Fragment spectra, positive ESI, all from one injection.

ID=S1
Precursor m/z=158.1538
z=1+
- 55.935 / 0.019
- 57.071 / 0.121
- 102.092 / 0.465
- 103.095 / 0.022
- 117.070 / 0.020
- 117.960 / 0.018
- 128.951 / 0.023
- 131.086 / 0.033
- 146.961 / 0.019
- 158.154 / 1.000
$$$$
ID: C9H20NO+; most likely C9H19NO as [M+H]+. No structure assigned. A better scan would help confirm this. Confidence 0.92. RT 4.6 min.
Peak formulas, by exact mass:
57.071: C4H9+
102.092: C5H12NO+
158.154: C9H20NO+ (precursor)

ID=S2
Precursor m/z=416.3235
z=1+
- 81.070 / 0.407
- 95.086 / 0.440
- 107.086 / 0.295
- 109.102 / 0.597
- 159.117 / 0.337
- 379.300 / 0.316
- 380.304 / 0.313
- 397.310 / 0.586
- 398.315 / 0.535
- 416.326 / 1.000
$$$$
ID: Tentative composition C27H43O3+. What was isolated is the M+1 isotope of that ion. Confidence 0.83. RT 4.5 min.

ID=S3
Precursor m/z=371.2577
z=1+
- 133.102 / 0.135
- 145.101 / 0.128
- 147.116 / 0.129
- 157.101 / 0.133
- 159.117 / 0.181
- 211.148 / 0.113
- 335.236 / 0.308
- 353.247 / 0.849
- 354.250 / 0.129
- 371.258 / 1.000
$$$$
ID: C24H35O3+; most likely C24H38O5 as [M+H-2H2O]+. No structure assigned. RT 4.6 min.

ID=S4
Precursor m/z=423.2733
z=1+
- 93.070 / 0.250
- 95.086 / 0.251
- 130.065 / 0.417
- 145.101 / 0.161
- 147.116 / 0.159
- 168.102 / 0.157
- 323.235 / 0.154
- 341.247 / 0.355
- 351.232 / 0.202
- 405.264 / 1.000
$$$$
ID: C24H39O6+; most likely C24H38O6 as [M+H]+. No structure assigned. A better scan would help confirm this. Confidence 0.87. RT 4.9 min.
Peak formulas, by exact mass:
93.070: C7H9+
95.086: C7H11+
145.101: C11H13+
351.232: C24H31O2+
405.264: C24H37O5+

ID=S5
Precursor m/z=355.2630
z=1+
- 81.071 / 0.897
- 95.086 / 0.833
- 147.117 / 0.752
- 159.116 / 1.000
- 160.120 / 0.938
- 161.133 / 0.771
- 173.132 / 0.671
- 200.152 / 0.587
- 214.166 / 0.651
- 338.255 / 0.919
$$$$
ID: Tentative composition C24H35O2+. Confidence 0.58. RT 4.5 min.
Peak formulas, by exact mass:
81.071: C6H9+
95.086: C7H11+
147.117: C11H15+
159.116: C12H15+
161.133: C12H17+
173.132: C13H17+

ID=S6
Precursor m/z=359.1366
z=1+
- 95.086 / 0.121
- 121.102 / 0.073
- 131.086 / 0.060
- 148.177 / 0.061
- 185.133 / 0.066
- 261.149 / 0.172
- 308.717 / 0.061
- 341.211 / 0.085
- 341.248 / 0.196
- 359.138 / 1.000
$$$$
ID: Composition C20H20N2NaO3+; not identified further. Another ion of the same compound would help confirm this. RT 4.5 min.

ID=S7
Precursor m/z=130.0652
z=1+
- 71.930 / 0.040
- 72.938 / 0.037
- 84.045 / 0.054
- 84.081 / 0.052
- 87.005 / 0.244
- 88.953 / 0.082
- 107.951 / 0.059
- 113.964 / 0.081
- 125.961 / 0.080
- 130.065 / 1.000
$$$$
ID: Tentative composition C9H8N+. Possibly formed in the source. RT 4.9 min.

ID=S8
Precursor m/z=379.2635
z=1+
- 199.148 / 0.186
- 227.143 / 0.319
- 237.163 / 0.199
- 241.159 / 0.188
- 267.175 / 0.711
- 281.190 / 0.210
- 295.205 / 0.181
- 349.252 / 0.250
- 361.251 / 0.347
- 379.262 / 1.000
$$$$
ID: No formula scored well. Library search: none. RT 4.6 min.

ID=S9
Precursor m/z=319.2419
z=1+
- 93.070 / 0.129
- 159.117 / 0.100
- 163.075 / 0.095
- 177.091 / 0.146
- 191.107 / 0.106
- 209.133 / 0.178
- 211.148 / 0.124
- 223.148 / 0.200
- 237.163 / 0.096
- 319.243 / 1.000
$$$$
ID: Tentative composition C24H31+. Confidence 0.60. RT 4.5 min.
Peak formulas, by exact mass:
93.070: C7H9+
159.117: C12H15+
209.133: C16H17+
211.148: C16H19+
223.148: C17H19+
319.243: C24H31+ (precursor)

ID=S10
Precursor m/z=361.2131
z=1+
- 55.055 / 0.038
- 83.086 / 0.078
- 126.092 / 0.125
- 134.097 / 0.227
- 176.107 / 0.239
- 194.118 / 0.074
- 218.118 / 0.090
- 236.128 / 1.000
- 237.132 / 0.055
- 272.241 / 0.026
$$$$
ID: By mass alone: 134.097 C9H12N+, 126.092 C7H12NO+, 83.086 C6H11+. Formula candidates: C20H29N2O4+ (score 0.17, explains 81%). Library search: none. RT 4.9 min.

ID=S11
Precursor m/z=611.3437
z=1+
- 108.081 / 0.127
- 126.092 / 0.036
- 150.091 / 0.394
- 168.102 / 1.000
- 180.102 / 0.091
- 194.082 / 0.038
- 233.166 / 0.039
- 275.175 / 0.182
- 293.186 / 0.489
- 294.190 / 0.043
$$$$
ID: Tentative composition C33H47N4O7+. Class: Tetrapyrroles and derivatives. Confidence 0.85. RT 4.5 min.
Peak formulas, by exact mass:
108.081: C7H10N+
150.091: C9H12NO+
168.102: C9H14NO2+
180.102: C10H14NO2+
293.186: C16H25N2O3+

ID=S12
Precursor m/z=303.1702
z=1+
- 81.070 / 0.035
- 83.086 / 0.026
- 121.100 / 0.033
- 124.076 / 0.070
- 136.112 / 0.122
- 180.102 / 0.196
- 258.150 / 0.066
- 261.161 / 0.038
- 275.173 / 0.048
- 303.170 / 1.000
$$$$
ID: C17H23N2O3+; most likely C17H22N2O3 as [M+H]+. No structure assigned. Confidence 0.76. RT 4.8 min.
Possible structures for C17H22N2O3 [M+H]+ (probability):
C=CCN(CC=C)C(=O)N(C)CC1COc2ccccc2O1: 0.12
1-(4-propoxyphenyl)-3-pyrrolidin-1-ylpyrrolidine-2,5-dione, CCCOc1ccc(N2C(=O)CC(N3CCCC3)C2=O)cc1: 0.04
something else: 0.84
Peak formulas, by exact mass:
81.070: C6H9+
83.086: C6H11+
124.076: C7H10NO+
136.112: C9H14N+
180.102: C10H14NO2+
258.150: C16H20NO2+
261.161: C15H21N2O2+
303.170: C17H23N2O3+ (precursor)

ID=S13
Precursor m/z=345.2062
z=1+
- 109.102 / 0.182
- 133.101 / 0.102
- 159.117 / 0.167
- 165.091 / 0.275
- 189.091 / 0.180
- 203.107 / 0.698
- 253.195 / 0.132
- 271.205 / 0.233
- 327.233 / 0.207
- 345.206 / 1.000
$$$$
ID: C21H29O4+; most likely C21H28O4 as [M+H]+. No structure assigned. Confidence 0.78. RT 4.7 min.
Possible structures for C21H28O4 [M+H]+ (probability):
CC(=CCCC1(C)C=Cc2c(C)c(O)c(C)c(C)c2O1)CCC(=O)O (in silico): 0.15
something else: 0.85
Peak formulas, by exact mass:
109.102: C8H13+
133.101: C10H13+
159.117: C12H15+
165.091: C10H13O2+
189.091: C12H13O2+
203.107: C13H15O2+
253.195: C19H25+
345.206: C21H29O4+ (precursor)

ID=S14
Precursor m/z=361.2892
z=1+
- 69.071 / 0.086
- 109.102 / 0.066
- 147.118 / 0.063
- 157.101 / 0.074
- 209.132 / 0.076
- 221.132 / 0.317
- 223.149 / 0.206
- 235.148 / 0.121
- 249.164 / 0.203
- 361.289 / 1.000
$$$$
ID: Tentative composition C27H37+. Confidence 0.82. RT 4.8 min.
Peak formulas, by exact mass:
69.071: C5H9+
109.102: C8H13+
147.118: C11H15+
157.101: C12H13+
209.132: C16H17+
223.149: C17H19+
235.148: C18H19+
249.164: C19H21+
361.289: C27H37+ (precursor)

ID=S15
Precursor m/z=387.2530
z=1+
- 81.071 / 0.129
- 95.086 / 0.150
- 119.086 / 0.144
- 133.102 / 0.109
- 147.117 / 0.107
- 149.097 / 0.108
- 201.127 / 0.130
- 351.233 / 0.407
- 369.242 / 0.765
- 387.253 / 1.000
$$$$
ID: Composition C24H35O4+; not identified further. Class: Steroids and steroid derivatives. Confidence 0.99. RT 4.8 min.
Possible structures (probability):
2beta,3beta-Dihydroxy-6-oxo-5alpha-chol-7-en-24-oic acid, CC(CCC(=O)O)C1CCC2C3=CC(=O)C4CC(O)C(O)CC4(C)C3CCC21C as [M+H-H2O]+: 0.05
CC(CCC(=O)O)C1CCC2C3C(=O)C=C4CC(=O)CCC4(C)C3CCC12C as [M+H]+ (in silico): 0.04
1,7-Dioxo-5beta-chol-2-en-24-oic acid, CC(CCC(=O)O)C1CCC2C3C(=O)CC4CC=CC(=O)C4(C)C3CCC12C as [M+H]+: 0.04
something else: 0.87
Peak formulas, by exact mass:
81.071: C6H9+
95.086: C7H11+
119.086: C9H11+
133.102: C10H13+
147.117: C11H15+
149.097: C10H13O+
351.233: C24H31O2+
387.253: C24H35O4+ (precursor)

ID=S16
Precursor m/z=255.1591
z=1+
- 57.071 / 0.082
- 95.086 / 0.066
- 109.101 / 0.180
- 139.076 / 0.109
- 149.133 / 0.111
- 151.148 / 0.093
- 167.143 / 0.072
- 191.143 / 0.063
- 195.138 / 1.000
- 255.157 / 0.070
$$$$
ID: C14H23O4+; most likely C14H22O4 as [M+H]+. No structure assigned. Confidence 0.90. RT 4.8 min.
Peak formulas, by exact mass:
57.071: C4H9+
95.086: C7H11+
109.101: C8H13+
139.076: C8H11O2+
149.133: C11H17+
151.148: C11H19+
167.143: C11H19O+
191.143: C13H19O+
195.138: C12H19O2+

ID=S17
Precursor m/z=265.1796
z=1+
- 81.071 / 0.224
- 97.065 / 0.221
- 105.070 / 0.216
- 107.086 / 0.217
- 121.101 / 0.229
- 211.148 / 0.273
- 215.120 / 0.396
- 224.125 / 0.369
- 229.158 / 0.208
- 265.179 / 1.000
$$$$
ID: Neutral losses: 2 H2O to 229.158, 3 H2O to 211.148. By mass alone: 121.101 C9H13+, 107.086 C8H11+, 105.070 C8H9+, 97.065 C6H9O+, 81.071 C6H9+. No formula scored well. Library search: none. RT 4.5 min.

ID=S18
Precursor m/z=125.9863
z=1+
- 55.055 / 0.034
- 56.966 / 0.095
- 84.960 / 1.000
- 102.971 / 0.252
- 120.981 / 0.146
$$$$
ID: Probably not a sample metabolite as such: calcium adduct ion, CaC3H4NO2+. Confidence 0.65. RT 4.6 min.

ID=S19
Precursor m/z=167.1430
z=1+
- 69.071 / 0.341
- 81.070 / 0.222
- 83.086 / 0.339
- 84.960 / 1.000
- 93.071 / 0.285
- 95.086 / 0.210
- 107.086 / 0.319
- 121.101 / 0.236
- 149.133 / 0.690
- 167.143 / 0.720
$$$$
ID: Composition C11H19O+; not identified further. Confidence 1.00. RT 4.5 min.
Peak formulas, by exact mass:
69.071: C5H9+
81.070: C6H9+
83.086: C6H11+
93.071: C7H9+
95.086: C7H11+
107.086: C8H11+
121.101: C9H13+
149.133: C11H17+
167.143: C11H19O+ (precursor)

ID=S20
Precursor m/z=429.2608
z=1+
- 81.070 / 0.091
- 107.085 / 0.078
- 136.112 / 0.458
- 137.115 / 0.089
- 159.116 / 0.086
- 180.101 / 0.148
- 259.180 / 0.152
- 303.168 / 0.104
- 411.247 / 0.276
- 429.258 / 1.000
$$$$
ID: By mass alone: 136.112 C9H14N+, 107.085 C8H11+, 81.070 C6H9+. No formula scored well. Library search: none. RT 4.6 min.

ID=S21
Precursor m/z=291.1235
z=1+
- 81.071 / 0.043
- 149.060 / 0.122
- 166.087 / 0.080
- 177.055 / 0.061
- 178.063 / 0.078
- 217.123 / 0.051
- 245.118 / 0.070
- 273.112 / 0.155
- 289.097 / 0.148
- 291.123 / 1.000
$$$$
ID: Likely metal adduct ion. Confidence 0.51. RT 4.5 min.

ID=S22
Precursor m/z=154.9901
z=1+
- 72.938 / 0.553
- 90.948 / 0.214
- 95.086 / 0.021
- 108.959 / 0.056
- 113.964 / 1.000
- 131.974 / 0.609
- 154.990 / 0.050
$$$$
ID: Likely inorganic or metal-containing ion. Confidence 0.80. RT 4.7 min.

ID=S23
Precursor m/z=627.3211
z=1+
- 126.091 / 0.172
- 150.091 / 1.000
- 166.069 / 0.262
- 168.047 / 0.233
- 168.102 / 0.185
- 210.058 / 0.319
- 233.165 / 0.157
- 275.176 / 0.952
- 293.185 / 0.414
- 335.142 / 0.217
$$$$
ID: C33H47N4O6S+; most likely C33H46N4O6S as [M+H]+. No structure assigned. Confidence 0.81. RT 4.6 min.
Peak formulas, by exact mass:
126.091: C7H12NO+
150.091: C9H12NO+
166.069: C9H12NS+
168.047: C8H10NOS+
168.102: C9H14NO2+
210.058: C8H10N4OS+•
233.165: C14H21N2O+
275.176: C16H23N2O2+

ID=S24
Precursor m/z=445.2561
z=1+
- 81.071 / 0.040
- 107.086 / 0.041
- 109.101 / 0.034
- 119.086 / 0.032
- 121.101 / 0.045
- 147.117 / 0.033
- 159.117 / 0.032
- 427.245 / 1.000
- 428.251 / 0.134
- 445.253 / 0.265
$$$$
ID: C24H38NaO6+; most likely C24H38O6 as [M+Na]+. No structure assigned. RT 4.8 min.

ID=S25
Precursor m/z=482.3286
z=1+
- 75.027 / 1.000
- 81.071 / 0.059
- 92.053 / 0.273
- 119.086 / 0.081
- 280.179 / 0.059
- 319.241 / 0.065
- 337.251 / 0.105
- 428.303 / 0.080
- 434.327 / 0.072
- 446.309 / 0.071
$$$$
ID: Tentatively CSCCNC(=O)CCC(C)C1CCC2C3C(O)C(O)C4CC(O)CCC4(C)C3CCC12C or a related isomer (C27H47NO4S, [M+H]+). Class: Steroids and steroid derivatives. A better scan would help confirm this. Confidence 0.51. RT 4.7 min.
Possible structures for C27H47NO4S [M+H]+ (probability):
CSCCNC(=O)CCC(C)C1CCC2C3C(O)C(O)C4CC(O)CCC4(C)C3CCC12C: 0.37
CSCCNC(=O)CCC(C)C1CCC2C3C(O)CC4CC(O)CCC4(C)C3CC(O)C12C: 0.21
something else: 0.42
Peak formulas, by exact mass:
75.027: C3H7S+
81.071: C6H9+
92.053: C3H10NS+
119.086: C9H11+
434.327: C26H44NO4+
446.309: C27H44NO2S+

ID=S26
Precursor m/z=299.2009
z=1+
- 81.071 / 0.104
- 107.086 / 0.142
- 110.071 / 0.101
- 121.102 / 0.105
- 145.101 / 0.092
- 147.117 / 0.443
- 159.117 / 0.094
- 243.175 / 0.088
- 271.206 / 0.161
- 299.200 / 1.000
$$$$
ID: Tentative composition C20H27O2+. Confidence 0.75. RT 4.8 min.
Peak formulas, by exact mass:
81.071: C6H9+
107.086: C8H11+
121.102: C9H13+
145.101: C11H13+
147.117: C11H15+
159.117: C12H15+
243.175: C17H23O+
271.206: C19H27O+
299.200: C20H27O2+ (precursor)

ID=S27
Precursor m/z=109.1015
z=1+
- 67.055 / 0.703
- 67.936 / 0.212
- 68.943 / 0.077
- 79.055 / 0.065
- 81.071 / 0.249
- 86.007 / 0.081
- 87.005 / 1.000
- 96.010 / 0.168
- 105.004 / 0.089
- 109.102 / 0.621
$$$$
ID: Composition C8H13+; not identified further. A better scan would help confirm this. RT 4.9 min.

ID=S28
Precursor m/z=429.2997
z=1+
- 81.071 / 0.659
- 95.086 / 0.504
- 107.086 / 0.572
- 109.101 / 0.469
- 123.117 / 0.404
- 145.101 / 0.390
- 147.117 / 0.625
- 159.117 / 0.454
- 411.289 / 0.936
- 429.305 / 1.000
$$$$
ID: Composition C27H41O4+; not identified further. Confidence 1.00. RT 4.6 min.
Peak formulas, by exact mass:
81.071: C6H9+
95.086: C7H11+
107.086: C8H11+
109.101: C8H13+
123.117: C9H15+
145.101: C11H13+
147.117: C11H15+
159.117: C12H15+
429.305: C27H41O4+ (precursor)

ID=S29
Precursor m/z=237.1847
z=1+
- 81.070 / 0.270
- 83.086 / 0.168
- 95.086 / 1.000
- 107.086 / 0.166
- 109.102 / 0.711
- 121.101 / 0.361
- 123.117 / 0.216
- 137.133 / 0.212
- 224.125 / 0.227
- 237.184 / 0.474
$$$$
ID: C15H25O2+; most likely C15H24O2 as [M+H]+. No structure assigned. Confidence 0.73. RT 4.7 min.
Possible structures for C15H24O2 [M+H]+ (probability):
farnesoic acid, CC(C)=CCCC(C)=CCCC(C)=CC(=O)O: 0.10
CC1=C(CC2CC(=O)OC2C)C(C)(C)CCC1: 0.03
3,5,6,10-tetramethylundeca-2,4,9-trienoic acid, CC(C)=CCCC(C)C(C)=CC(C)=CC(=O)O: 0.03
something else: 0.84
Peak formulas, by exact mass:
81.070: C6H9+
83.086: C6H11+
95.086: C7H11+
107.086: C8H11+
109.102: C8H13+
121.101: C9H13+
123.117: C9H15+
137.133: C10H17+
237.184: C15H25O2+ (precursor)

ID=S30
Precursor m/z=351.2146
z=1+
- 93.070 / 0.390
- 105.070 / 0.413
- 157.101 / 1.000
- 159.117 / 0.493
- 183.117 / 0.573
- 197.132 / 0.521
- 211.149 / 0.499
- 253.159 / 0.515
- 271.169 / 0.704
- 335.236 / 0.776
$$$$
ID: Tentative composition C20H31O5+. Confidence 0.64. RT 4.8 min.
Peak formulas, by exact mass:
93.070: C7H9+
105.070: C8H9+
157.101: C12H13+
159.117: C12H15+
183.117: C14H15+
253.159: C18H21O+

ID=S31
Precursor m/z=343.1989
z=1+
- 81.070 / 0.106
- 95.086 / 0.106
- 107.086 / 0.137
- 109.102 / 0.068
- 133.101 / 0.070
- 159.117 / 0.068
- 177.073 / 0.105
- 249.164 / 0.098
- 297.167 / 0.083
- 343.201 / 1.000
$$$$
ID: C18H28N2NaO3+; most likely C18H28N2O3 as [M+Na]+. No structure assigned. Another ion of the same compound would help confirm this. Confidence 0.80. RT 4.9 min.
Peak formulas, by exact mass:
81.070: C6H9+
95.086: C7H11+
107.086: C8H11+
109.102: C8H13+
133.101: C10H13+
159.117: C12H15+
343.201: C18H28N2NaO3+ (precursor)

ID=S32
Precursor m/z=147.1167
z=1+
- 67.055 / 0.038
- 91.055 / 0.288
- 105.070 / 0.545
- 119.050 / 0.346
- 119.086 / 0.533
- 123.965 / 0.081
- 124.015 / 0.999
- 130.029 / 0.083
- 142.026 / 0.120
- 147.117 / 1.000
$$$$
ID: Tentative composition C11H15+. A better scan would help confirm this. RT 4.6 min.

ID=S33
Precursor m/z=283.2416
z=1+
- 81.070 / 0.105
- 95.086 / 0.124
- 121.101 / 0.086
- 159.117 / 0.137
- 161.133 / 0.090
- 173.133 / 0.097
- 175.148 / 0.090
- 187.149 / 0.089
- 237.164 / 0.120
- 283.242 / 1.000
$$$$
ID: Tentative composition C21H31+. Confidence 0.50. RT 4.6 min.
Peak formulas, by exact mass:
81.070: C6H9+
95.086: C7H11+
121.101: C9H13+
159.117: C12H15+
161.133: C12H17+
173.133: C13H17+
175.148: C13H19+
187.149: C14H19+
283.242: C21H31+ (precursor)

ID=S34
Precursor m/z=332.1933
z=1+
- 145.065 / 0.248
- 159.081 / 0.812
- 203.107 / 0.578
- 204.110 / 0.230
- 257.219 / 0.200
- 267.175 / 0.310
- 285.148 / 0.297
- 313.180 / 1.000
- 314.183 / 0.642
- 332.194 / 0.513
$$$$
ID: Tentatively 15-Hydroxy-7-oxodehydroabietic acid, CC(C)(O)c1ccc2c(c1)C(=O)CC1C(C)(C(=O)O)CCCC21C or a related isomer (C20H26O4, [M+H]+). What was isolated is the M+1 isotope of that ion. Confidence 0.68. RT 4.6 min.

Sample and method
Organism or sample type: Rattus norvegicus
Mass spectrometer: Q Exactive
Treatment: control diet
Method: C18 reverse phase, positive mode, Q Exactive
Time: time point 3
Latitude and longitude as deposited: 42.06 N, 87.67 W
Material: feces
Extract: methanol-water methanol-water (1:1)
Strain: Sprague Dawley
Sleep: sleep deprivation
Study: ONR Primary - Stool and Plasma
